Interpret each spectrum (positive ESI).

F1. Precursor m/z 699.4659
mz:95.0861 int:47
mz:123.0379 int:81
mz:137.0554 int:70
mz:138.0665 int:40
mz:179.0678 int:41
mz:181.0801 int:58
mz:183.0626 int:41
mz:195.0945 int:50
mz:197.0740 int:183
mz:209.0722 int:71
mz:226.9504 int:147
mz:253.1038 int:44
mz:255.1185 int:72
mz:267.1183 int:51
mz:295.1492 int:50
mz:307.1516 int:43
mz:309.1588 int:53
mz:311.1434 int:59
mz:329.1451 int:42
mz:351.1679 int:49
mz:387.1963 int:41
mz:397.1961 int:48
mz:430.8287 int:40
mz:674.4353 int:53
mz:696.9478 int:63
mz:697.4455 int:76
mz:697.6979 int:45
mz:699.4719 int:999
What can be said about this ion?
Fragments with one fitting formula: 95.0861 C7H11+. No confident formula. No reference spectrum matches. Elutes at 8.8 min.

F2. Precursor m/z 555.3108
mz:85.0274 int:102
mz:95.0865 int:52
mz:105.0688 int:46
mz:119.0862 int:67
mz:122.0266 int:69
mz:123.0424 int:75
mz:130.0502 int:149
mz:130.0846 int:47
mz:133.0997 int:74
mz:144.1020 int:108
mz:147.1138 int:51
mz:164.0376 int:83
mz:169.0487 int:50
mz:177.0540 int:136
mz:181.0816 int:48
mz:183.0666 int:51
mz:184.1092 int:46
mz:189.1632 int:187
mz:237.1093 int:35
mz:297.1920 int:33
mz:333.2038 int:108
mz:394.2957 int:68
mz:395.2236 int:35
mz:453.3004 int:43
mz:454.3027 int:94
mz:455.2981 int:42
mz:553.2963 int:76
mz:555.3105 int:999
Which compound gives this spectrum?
Fragments with one fitting formula: 119.0862 C9H11+, 95.0865 C7H11+. No confident formula. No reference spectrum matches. Elutes at 5.2 min.

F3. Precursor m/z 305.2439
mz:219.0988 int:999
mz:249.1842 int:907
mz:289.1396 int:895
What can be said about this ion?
Composition C18H34NaO2+; not identified further. Another ion of the same compound would help confirm this. Elutes at 8.4 min.

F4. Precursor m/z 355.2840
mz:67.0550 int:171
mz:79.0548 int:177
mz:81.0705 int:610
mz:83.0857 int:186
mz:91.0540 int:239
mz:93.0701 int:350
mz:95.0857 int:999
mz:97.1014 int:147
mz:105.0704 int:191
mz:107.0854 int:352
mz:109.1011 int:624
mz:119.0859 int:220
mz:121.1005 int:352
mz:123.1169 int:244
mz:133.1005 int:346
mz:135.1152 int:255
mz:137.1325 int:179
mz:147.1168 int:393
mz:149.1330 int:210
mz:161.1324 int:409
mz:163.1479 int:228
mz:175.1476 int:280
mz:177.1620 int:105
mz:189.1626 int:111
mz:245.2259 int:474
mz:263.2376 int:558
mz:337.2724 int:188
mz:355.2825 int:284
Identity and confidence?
C21H39O4+; most likely C21H38O4 as [M+H]+. No structure assigned. Estimated probability 0.95. Elutes at 7.5 min.
Fragment ions: 67.0550: C5H7+; 79.0548: C6H7+; 81.0705: C6H9+; 83.0857: C6H11+; 91.0540: C7H7+; 93.0701: C7H9+; 95.0857: C7H11+; 97.1014: C7H13+; 105.0704: C8H9+; 107.0854: C8H11+; 109.1011: C8H13+; 119.0859: C9H11+; 121.1005: C9H13+; 123.1169: C9H15+; 133.1005: C10H13+; 135.1152: C10H15+; 137.1325: C10H17+; 147.1168: C11H15+; 149.1330: C11H17+; 161.1324: C12H17+ loss of C9H22O4; 163.1479: C12H19+ loss of C9H20O4; 175.1476: C13H19+ loss of C8H20O4; 177.1620: C13H21+ loss of C8H18O4; 189.1626: C14H21+ loss of C7H18O4; 245.2259: C18H29+ loss of C3H10O4; 263.2376: C18H31O+ loss of C3H8O3; 337.2724: C21H37O3+ loss of H2O; 355.2825: C21H39O4+ (precursor)

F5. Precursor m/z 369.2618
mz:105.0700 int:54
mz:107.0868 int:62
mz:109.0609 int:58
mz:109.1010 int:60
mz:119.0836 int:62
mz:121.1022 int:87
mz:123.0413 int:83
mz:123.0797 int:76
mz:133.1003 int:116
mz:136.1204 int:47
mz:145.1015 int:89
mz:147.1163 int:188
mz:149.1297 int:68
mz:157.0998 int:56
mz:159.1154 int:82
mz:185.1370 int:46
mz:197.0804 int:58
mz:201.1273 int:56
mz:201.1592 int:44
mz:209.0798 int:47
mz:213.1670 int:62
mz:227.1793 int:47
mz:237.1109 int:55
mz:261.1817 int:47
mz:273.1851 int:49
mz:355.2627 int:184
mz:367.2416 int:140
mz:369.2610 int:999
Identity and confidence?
Composition C21H37O5+; not identified further. A better scan would help confirm this. Elutes at 5.4 min.

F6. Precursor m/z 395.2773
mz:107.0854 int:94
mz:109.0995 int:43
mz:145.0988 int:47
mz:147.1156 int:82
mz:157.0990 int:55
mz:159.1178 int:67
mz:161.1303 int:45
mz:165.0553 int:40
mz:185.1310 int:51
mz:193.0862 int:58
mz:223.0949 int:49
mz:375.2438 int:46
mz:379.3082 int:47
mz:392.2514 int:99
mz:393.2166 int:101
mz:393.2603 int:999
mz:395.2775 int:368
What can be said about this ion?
Fragments with one fitting formula: 107.0854 C8H11+. Formula candidates: C23H39O5+ (70% of fragment height). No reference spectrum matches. Elutes at 6.3 min.

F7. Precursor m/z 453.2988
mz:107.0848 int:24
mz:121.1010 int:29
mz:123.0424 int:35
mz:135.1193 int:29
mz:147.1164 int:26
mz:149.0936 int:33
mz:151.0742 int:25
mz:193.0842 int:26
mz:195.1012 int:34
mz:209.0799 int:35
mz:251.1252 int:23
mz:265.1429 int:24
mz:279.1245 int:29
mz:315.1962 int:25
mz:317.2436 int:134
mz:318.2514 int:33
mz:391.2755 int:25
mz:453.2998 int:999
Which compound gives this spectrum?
Fragments with one fitting formula: 147.1164 C11H15+, 121.1010 C9H13+. No confident formula. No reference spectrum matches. Elutes at 6.9 min.

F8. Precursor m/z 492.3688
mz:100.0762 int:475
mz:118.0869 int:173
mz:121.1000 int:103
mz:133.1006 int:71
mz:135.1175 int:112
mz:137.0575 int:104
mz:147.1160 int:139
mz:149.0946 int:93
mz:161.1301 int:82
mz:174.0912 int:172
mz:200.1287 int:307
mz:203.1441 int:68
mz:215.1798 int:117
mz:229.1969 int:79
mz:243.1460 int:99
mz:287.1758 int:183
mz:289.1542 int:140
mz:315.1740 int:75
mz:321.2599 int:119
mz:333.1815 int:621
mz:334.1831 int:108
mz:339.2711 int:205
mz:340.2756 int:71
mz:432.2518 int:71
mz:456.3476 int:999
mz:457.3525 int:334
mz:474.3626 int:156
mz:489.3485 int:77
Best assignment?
[M+H]+ of C29H49NO5; a weak lead is Val-UDCA, CC(C)C(NC(=O)CCC(C)C1CCC2C3C(O)CC4CC(O)CCC4(C)C3CCC12C)C(=O)O or something close to it. Class: Steroids and steroid derivatives. Estimated probability 0.56. Elutes at 5.7 min.
Fragment ions: 100.0762: C5H10NO+; 118.0869: C5H12NO2+; 121.1000: C9H13+; 133.1006: C10H13+; 135.1175: C10H15+; 147.1160: C11H15+; 149.0946: C10H13O+; 174.0912: C11H12NO+; 200.1287: C10H18NO3+; 203.1441: C14H19O+; 215.1798: C16H23+; 321.2599: C17H37O5+ loss of C12H13N; 456.3476: C29H46NO3+ loss of 2 H2O

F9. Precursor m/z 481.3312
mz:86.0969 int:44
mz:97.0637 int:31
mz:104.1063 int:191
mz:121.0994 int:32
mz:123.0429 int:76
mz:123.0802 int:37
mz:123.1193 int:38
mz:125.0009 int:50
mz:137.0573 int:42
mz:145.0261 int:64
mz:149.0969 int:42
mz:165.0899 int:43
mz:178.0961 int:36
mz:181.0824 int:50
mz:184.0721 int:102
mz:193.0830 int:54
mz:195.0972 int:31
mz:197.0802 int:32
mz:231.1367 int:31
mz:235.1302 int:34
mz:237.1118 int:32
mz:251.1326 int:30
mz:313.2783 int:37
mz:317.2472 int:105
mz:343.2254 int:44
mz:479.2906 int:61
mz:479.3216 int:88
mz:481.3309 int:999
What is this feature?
Fragments with one fitting formula: 149.0969 C10H13O+, 104.1063 C5H14NO+, 86.0969 C5H12N+. Possible markers: 104.1063 (choline). No confident formula. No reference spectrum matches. Elutes at 6.9 min.

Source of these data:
Organism or sample type: Mus musculus
MS platform: maXis
Preparation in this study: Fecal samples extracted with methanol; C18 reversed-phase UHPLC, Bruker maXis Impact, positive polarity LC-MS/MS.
Material: feces
Extract: methanol
Method: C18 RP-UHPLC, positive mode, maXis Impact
Study: SEED Mouse Fecal
MassIVE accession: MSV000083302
